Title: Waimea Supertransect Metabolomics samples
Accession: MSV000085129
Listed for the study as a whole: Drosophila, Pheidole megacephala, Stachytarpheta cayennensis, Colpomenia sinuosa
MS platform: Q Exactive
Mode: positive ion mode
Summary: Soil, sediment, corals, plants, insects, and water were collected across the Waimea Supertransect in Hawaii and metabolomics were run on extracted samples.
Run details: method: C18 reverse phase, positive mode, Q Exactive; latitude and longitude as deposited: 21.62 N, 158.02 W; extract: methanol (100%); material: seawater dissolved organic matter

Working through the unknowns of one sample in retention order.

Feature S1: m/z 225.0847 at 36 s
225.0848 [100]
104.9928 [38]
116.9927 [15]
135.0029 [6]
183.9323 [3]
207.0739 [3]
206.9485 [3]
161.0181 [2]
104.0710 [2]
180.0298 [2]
Tentative formulas, best first: C8H14N2NaO4+ (score 0.11, explains 59%).

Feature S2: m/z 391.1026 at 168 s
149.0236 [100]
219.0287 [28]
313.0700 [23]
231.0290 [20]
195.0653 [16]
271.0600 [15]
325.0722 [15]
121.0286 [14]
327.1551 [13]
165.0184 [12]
C19H19O9+; most likely C19H18O9 as [M+H]+. No structure assigned.
Peak assignments: 121.0286: C7H5O2+ | 149.0236: C8H5O3+ | 165.0184: C8H5O4+ | 195.0653: C10H11O4+ | 219.0287: C11H7O5+ | 231.0290: C12H7O5+ | 271.0600: C15H11O5+ | 325.0722: C18H13O6+ loss of CH6O3
Ranked candidates: O=C(c1ccc(O)cc1)c1c(O)cc(O)c(C2OC(CO)C(O)C(O)C2O)c1O as [M+H-H2O]+ 14% | O=C(c1ccc(O)cc1)c1c(O)cc(O)c2c1OC1(C2)OC(CO)C(O)C1O as [M+H]+ 4% | none of these 82%

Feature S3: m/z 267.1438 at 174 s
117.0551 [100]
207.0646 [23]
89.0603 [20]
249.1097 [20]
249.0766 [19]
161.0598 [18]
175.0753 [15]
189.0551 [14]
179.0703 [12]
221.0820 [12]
C11H23O7+; most likely C11H22O7 as [M+H]+. No structure assigned.
